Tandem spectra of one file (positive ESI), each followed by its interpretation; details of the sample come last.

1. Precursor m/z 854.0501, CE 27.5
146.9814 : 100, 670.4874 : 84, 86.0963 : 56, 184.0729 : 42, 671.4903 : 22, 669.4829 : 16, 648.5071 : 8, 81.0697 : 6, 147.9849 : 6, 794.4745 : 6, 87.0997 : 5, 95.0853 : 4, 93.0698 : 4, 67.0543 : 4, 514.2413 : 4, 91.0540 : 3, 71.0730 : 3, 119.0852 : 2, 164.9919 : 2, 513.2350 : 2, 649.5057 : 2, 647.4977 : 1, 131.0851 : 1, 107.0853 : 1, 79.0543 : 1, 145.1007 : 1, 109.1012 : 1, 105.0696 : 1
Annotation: By mass alone: 86.0963 C5H12N+, 81.0697 C6H9+. No confident formula. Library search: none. The spectrum may be mixed. It comes off at 855 s.

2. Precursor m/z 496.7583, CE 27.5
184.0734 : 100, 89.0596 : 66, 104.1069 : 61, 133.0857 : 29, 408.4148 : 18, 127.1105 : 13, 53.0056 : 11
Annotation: By mass alone: 133.0857 C6H13O3+, 104.1069 C5H14NO+, 89.0596 C4H9O2+. Possible markers: 133.0857 (polyethylene glycol unit), 104.1069 (choline), 89.0596 (polyethylene glycol unit). No confident formula. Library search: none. It comes off at 856 s.

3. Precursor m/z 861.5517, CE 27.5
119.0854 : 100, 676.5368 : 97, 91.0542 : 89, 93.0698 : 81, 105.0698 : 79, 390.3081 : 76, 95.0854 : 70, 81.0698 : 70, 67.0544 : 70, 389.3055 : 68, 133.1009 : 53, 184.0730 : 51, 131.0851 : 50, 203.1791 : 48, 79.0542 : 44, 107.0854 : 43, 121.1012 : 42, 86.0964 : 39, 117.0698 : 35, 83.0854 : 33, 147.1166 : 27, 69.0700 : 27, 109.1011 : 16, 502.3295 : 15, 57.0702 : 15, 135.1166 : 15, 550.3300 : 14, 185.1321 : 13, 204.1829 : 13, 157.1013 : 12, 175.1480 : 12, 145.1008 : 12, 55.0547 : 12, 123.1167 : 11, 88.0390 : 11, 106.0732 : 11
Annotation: By mass alone: 157.1013 C12H13+, 147.1166 C11H15+, 145.1008 C11H13+, 135.1166 C10H15+, 133.1009 C10H13+, 131.0851 C10H11+, 123.1167 C9H15+, 121.1012 C9H13+, 119.0854 C9H11+, 117.0698 C9H9+, 109.1011 C8H13+, 107.0854 C8H11+, 105.0698 C8H9+, 95.0854 C7H11+, 93.0698 C7H9+, 91.0542 C7H7+, 88.0390 C3H6NO2+, 86.0964 C5H12N+, 83.0854 C6H11+, 81.0698 C6H9+, 79.0542 C6H7+, 69.0700 C5H9+, 67.0544 C5H7+, 57.0702 C4H9+, 55.0547 C4H7+. Possible markers: 91.0542 (benzyl or tropylium). No confident formula. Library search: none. It comes off at 858 s.

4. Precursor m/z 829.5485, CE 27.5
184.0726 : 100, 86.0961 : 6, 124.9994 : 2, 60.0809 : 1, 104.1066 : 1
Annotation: Ion formula probably C47H78N2O8P+. This ion alone may not settle the call. Estimated probability 0.54. The spectrum may be mixed. It comes off at 858 s.
Peak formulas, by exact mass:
  86.0961 = C5H12N+

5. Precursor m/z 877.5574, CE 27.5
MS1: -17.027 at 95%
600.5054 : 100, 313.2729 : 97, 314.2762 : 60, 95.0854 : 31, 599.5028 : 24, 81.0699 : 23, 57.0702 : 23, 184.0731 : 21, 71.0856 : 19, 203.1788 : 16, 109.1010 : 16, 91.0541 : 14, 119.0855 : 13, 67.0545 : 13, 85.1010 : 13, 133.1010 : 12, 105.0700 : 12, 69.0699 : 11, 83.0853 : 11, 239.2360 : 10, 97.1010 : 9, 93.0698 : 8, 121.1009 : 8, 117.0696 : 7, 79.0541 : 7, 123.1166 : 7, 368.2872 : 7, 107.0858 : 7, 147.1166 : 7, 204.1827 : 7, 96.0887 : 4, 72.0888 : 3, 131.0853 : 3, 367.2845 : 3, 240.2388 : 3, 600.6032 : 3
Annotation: By mass alone: 147.1166 C11H15+, 133.1010 C10H13+, 123.1166 C9H15+, 121.1009 C9H13+, 119.0855 C9H11+, 117.0696 C9H9+, 109.1010 C8H13+, 107.0858 C8H11+, 105.0700 C8H9+, 97.1010 C7H13+, 95.0854 C7H11+, 93.0698 C7H9+, 91.0541 C7H7+, 85.1010 C6H13+, 83.0853 C6H11+, 81.0699 C6H9+, 79.0541 C6H7+, 71.0856 C5H11+, 69.0699 C5H9+, 67.0545 C5H7+, 57.0702 C4H9+. No confident formula. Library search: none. It comes off at 859 s.

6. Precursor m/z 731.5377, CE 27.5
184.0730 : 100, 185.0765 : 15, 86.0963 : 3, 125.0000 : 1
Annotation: Composition C40H77NO8P+; not identified further. Class: Glycerophospholipids. What was isolated is the M+1 isotope of that ion. Estimated probability 0.97. It comes off at 859 s.

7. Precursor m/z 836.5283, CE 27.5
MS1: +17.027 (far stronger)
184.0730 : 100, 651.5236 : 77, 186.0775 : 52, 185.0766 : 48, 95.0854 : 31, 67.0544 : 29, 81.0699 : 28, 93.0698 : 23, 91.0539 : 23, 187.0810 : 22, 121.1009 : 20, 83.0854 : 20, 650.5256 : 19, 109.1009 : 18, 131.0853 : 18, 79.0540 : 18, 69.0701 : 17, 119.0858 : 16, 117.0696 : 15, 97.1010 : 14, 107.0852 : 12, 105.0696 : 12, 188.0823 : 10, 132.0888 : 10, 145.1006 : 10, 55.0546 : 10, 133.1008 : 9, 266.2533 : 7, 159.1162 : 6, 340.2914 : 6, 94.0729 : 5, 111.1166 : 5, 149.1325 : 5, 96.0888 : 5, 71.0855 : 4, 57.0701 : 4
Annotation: By mass alone: 159.1162 C12H15+, 145.1006 C11H13+, 133.1008 C10H13+, 131.0853 C10H11+, 121.1009 C9H13+, 119.0858 C9H11+, 117.0696 C9H9+, 109.1009 C8H13+, 107.0852 C8H11+, 105.0696 C8H9+, 97.1010 C7H13+, 95.0854 C7H11+, 93.0698 C7H9+, 91.0539 C7H7+, 83.0854 C6H11+, 81.0699 C6H9+, 79.0540 C6H7+, 69.0701 C5H9+, 67.0544 C5H7+, 55.0546 C4H7+. Possible markers: 91.0539 (benzyl or tropylium). No confident formula. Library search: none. It comes off at 860 s.

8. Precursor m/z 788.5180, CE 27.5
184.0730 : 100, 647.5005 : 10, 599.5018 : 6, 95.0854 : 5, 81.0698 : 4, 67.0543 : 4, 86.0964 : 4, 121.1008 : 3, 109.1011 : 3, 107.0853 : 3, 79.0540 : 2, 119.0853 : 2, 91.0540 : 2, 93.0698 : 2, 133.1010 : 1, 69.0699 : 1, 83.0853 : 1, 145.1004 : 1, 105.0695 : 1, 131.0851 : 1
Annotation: Ion formula probably C45H75NO8P+. Class: Glycerophospholipids. This scan alone may not settle the call. Estimated probability 0.88. It comes off at 860 s.
Peak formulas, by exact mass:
  67.0543 = C5H7+
  81.0698 = C6H9+
  86.0964 = C5H12N+
  95.0854 = C7H11+
  599.5018 = C39H67O4+

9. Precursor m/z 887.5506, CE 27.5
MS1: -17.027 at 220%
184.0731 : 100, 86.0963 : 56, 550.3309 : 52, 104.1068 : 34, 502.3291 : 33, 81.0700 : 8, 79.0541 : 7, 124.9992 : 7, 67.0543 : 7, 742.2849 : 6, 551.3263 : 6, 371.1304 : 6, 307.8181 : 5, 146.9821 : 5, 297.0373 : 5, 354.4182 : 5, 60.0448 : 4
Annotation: By mass alone: 104.1068 C5H14NO+, 86.0963 C5H12N+, 81.0700 C6H9+, 79.0541 C6H7+, 67.0543 C5H7+. Possible markers: 104.1068 (choline). No confident formula. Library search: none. It comes off at 860 s.

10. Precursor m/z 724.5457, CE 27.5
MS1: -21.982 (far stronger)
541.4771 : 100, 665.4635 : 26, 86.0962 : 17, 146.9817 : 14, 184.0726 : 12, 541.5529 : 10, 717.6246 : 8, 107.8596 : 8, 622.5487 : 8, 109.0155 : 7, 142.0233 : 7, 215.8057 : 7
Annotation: Probably SM 34:2;O2, C39H77N2O6P, as [M+Na]+. What was isolated is the M+1 isotope of that ion. Estimated probability 0.83. It comes off at 861 s.

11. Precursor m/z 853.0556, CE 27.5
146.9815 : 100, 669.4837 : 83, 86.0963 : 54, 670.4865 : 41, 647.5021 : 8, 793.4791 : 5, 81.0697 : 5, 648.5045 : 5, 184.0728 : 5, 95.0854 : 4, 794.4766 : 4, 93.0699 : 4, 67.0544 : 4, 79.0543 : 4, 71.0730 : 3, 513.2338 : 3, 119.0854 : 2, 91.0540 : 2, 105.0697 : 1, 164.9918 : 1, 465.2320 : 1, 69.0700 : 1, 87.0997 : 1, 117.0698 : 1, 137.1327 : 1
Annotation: By mass alone: 86.0963 C5H12N+, 81.0697 C6H9+. No confident formula. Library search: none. The spectrum may be mixed. It comes off at 861 s.

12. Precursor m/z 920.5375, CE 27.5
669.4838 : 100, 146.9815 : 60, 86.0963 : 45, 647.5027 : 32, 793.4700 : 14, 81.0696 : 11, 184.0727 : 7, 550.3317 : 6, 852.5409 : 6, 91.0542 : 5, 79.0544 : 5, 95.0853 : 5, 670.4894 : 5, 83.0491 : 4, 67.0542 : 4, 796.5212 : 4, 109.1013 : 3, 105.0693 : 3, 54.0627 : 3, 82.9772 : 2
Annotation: By mass alone: 91.0542 C7H7+, 86.0963 C5H12N+, 81.0696 C6H9+. No confident formula. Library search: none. It comes off at 862 s.

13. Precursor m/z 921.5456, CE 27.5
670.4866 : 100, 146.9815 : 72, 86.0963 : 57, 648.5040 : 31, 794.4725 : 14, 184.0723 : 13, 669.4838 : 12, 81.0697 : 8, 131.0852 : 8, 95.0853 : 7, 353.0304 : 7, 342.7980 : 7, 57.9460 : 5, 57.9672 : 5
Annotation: By mass alone: 131.0852 C10H11+, 95.0853 C7H11+, 86.0963 C5H12N+, 81.0697 C6H9+. No confident formula. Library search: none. It comes off at 863 s.

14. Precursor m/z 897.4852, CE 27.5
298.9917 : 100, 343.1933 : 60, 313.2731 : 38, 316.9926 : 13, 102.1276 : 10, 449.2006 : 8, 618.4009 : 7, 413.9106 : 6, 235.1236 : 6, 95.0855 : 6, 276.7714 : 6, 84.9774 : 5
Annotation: By mass alone: 102.1276 C6H16N+, 95.0855 C7H11+. No confident formula. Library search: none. It comes off at 865 s.

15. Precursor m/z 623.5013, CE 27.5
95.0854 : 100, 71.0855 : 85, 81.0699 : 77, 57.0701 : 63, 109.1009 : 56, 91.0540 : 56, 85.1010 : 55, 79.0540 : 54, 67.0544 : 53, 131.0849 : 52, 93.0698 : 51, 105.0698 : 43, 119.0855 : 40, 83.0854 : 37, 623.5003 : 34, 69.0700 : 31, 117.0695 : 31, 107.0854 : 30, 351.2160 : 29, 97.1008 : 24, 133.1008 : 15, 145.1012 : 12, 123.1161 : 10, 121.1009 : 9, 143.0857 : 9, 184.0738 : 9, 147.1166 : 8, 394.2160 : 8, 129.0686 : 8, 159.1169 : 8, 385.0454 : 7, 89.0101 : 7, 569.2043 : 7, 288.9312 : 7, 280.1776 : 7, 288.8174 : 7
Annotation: Ion formula probably C41H67O4+. It comes off at 866 s.
Peak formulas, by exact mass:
  57.0701 = C4H9+
  67.0544 = C5H7+
  69.0700 = C5H9+
  71.0855 = C5H11+
  79.0540 = C6H7+
  81.0699 = C6H9+
  83.0854 = C6H11+
  85.1010 = C6H13+
  91.0540 = C7H7+
  93.0698 = C7H9+
  95.0854 = C7H11+
  97.1008 = C7H13+
  105.0698 = C8H9+
  107.0854 = C8H11+
  109.1009 = C8H13+
  117.0695 = C9H9+
  119.0855 = C9H11+
  121.1009 = C9H13+
  123.1161 = C9H15+
  131.0849 = C10H11+
  133.1008 = C10H13+
  143.0857 = C11H11+
  145.1012 = C11H13+
  147.1166 = C11H15+
  159.1169 = C12H15+
  623.5003 = C41H67O4+ (precursor)

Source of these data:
MS platform: Thermo Q Exactive Orbitrap
This injection: method: positive mode; run type: pooled QC; material: Heart; treatment: Control Diet; genotype: WT; sample source: Heart
Title: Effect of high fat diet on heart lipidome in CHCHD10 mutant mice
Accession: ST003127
